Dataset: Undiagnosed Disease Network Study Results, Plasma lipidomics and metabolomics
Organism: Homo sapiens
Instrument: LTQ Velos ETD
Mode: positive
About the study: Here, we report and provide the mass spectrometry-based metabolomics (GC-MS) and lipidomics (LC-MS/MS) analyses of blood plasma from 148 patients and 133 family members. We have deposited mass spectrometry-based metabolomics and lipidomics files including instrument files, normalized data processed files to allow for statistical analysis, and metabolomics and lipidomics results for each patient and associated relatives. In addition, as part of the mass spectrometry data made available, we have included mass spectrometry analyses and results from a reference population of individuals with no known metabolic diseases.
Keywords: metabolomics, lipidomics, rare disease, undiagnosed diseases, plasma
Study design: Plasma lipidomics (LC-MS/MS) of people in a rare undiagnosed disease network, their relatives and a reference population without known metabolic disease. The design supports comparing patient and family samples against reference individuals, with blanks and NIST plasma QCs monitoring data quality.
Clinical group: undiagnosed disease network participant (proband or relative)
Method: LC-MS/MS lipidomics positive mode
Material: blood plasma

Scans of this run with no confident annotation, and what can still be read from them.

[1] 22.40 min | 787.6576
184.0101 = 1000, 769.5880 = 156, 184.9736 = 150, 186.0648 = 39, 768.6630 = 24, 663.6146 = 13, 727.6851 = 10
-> Ion formula probably C45H90N2O6P+. What was isolated is the M+2 isotope of that ion.

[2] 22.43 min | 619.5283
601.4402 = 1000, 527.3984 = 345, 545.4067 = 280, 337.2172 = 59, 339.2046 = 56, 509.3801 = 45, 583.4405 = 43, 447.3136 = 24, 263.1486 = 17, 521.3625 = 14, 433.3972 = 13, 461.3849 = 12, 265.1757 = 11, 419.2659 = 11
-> Ion formula C39H71O5+; adduct and structure open. A better scan would help confirm this. Some main peaks are unassigned, so the spectrum may be mixed.

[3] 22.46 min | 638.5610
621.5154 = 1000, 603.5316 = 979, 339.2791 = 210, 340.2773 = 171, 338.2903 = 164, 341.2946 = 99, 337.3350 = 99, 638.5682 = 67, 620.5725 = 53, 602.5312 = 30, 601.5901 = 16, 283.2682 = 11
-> Ion formula probably C39H74NO5+. What was isolated is the M+2 isotope of that ion.

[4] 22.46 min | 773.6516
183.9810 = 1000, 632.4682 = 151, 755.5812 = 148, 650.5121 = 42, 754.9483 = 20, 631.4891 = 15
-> Ion formula probably C44H90N2O6P+.

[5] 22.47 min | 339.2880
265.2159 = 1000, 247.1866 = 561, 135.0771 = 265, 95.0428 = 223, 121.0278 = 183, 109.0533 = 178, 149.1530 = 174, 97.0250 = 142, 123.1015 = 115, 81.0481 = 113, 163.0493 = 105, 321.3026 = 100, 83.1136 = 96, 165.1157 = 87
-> Ion formula probably C21H39O3+. Some main peaks are unassigned, so the spectrum may be mixed.

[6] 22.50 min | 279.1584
149.0232 = 1000 [C8H5O3+], 184.0730 = 61, 166.0628 = 57, 171.1861 = 16, 214.9021 = 16, 104.1065 = 14, 166.1582 = 14, 250.0100 = 14, 200.0066 = 13, 111.9547 = 11
-> [M+H]+ of C16H22O4; a weak lead is Dibutyl phthalate, CCCCOC(=O)c1ccccc1C(=O)OCCCC or something close to it. Likely class: Benzene and substituted derivatives. Estimated probability 0.51.
Candidates for C16H22O4 [M+H]+, with the chance of each: 0.51 Dibutyl phthalate, CCCCOC(=O)c1ccccc1C(=O)OCCCC; 0.07 Diisobutyl phthalate, CC(C)COC(=O)c1ccccc1C(=O)OCC(C)C; 0.05 MEHP, CCCCC(CC)COC(=O)c1ccccc1C(=O)O; 0.37 not listed

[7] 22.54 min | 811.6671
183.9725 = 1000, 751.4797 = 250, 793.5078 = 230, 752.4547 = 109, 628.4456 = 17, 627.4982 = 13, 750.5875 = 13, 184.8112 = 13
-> Ion formula C47H92N2O6P+; adduct and structure open. A better scan would help confirm this. Some main peaks are unassigned, so the spectrum may be mixed.

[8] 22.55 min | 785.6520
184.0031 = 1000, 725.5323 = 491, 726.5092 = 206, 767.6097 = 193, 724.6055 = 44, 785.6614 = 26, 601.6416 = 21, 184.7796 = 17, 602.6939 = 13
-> Ion formula probably C45H90N2O6P+.

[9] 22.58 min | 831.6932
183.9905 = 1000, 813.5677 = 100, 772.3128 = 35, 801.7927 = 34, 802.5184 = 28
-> Ion formula probably C47H96N2O7P+. A better scan would help confirm this.

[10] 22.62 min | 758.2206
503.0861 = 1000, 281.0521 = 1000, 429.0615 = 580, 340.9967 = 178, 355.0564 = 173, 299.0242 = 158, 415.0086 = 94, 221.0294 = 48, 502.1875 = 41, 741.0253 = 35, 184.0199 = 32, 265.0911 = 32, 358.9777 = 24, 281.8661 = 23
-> Likely siloxane background ion. A better scan would help confirm this. Estimated probability 0.93.

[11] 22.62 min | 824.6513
184.0314 = 1000, 765.5521 = 437, 764.5547 = 182, 641.5675 = 49 [C46H73O+], 795.4193 = 44, 824.6580 = 39 [precursor], 510.5009 = 26, 763.5925 = 23, 640.6481 = 10
-> Likely formula C48H90NO7P ([M+H]+, ion C48H91NO7P+). Likely class: Glycerophospholipids. A better scan would help confirm this. Estimated probability 0.93.

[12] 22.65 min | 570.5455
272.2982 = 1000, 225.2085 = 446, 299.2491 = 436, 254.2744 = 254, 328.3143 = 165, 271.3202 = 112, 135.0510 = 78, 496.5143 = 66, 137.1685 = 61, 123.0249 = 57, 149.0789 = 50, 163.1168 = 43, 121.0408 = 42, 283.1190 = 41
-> Ion formula probably C35H72NO4+. A better scan would help confirm this. Some main peaks are unassigned, so the spectrum may be mixed.

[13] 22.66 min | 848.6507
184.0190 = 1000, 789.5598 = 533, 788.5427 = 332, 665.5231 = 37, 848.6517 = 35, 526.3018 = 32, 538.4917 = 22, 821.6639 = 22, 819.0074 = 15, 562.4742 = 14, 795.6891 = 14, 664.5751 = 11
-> Ion formula probably C50H91NO7P+. A better scan would help confirm this. Some main peaks are unassigned, so the spectrum may be mixed.

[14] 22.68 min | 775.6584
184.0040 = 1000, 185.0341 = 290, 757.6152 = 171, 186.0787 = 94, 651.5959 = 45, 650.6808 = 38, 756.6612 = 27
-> Ion formula probably C44H90N2O6P+. What was isolated is the M+2 isotope of that ion.

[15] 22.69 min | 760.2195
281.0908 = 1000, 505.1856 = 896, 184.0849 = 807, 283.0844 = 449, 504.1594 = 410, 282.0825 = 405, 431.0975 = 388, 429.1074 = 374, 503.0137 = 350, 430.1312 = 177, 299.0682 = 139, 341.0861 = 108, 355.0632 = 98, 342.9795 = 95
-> Likely siloxane background ion. A better scan would help confirm this. Estimated probability 0.93.

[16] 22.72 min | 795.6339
612.5693 = 1000, 736.5612 = 475 [C41H80NNaO6P+ loss of C3H9N], 146.9818 = 124 [C2H5NaO4P+], 795.6354 = 41 [precursor], 572.5768 = 25, 590.5887 = 23
-> Likely formula C44H89N2O6P ([M+Na]+, ion C44H89N2NaO6P+). Likely class: Sphingolipids. Estimated probability 0.76.

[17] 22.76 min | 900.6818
184.0307 = 1000, 840.5961 = 172, 841.6133 = 163 [C51H86O7P+ loss of C3H9N], 590.5029 = 80, 717.6015 = 53, 882.8026 = 48, 881.7180 = 45, 778.6133 = 23, 839.4371 = 23, 844.4801 = 22, 842.6415 = 21, 748.5949 = 19, 616.6567 = 15, 572.5410 = 14
-> Likely the lipid PC O-46:8 (C54H94NO7P, [M+H]+). A better scan would help confirm this. Estimated probability 0.70.

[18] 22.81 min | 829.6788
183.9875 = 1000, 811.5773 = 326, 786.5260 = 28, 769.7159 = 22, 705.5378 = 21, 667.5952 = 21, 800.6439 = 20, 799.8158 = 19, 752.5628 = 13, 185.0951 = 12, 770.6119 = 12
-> Ion formula probably C47H94N2O7P+. A better scan would help confirm this.

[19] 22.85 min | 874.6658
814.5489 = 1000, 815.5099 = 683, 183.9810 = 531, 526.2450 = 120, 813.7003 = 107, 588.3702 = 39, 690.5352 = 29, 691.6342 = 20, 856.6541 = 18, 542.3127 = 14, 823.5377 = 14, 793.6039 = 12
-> Ion formula probably C52H93NO7P+. A better scan would help confirm this. Some main peaks are unassigned, so the spectrum may be mixed.

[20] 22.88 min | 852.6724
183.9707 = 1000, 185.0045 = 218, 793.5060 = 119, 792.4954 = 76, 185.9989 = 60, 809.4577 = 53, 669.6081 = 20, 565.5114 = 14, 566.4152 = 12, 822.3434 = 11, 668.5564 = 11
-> Ion formula probably C50H93NO7P+. What was isolated is the M+2 isotope of that ion.

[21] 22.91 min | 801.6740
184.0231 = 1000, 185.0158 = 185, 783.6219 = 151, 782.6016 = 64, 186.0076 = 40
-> Ion formula probably C46H92N2O6P+. What was isolated is the M+2 isotope of that ion.

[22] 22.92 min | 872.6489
813.5771 = 1000 [C47H83NaO7P+ loss of C3H9N], 689.5847 = 384, 872.6506 = 216 [precursor], 667.6031 = 145 [C45H79O3+], 146.9819 = 117 [C2H5NaO4P+], 97.1010 = 18, 111.1168 = 12, 184.0734 = 11
-> Likely formula C50H92NO7P ([M+Na]+, ion C50H92NNaO7P+). Likely class: Glycerophospholipids. Estimated probability 0.97.

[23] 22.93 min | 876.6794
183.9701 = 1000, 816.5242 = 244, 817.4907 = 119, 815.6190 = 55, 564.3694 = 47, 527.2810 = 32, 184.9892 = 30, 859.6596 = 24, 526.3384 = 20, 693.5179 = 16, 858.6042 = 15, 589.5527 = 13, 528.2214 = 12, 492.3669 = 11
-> Ion formula probably C52H95NO7P+. A better scan would help confirm this. Some main peaks are unassigned, so the spectrum may be mixed.

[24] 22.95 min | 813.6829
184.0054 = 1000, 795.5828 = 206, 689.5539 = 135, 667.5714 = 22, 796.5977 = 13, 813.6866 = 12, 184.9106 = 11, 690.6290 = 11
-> Ion formula C47H94N2O6P+; adduct and structure open. A better scan would help confirm this. Some main peaks are unassigned, so the spectrum may be mixed.

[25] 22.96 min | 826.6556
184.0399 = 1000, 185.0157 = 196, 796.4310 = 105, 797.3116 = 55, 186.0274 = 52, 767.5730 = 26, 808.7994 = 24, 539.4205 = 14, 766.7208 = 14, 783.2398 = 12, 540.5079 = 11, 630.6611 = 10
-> Tentatively the lipid PC O-40:4 (C48H90NO7P, [M+H]+). What was isolated is the M+2 isotope of that ion. Estimated probability 0.53.

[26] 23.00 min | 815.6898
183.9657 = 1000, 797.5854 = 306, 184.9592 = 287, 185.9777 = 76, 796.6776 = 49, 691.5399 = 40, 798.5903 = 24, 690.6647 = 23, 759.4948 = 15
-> Ion formula probably C47H94N2O6P+. What was isolated is the M+2 isotope of that ion.

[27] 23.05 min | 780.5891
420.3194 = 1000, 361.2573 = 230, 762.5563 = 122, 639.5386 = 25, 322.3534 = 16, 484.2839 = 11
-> Ion formula probably C45H83NO7P+. A better scan would help confirm this.

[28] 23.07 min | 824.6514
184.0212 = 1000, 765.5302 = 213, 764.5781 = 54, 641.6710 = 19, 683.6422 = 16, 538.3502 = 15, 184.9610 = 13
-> Ion formula probably C48H91NO7P+. Some main peaks are unassigned, so the spectrum may be mixed.

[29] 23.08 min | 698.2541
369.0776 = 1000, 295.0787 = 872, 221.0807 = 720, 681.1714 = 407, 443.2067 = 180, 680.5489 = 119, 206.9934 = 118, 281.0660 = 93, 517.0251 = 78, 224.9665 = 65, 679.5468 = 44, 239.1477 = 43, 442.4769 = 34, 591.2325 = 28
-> Likely siloxane background ion. A better scan would help confirm this. Estimated probability 0.93.
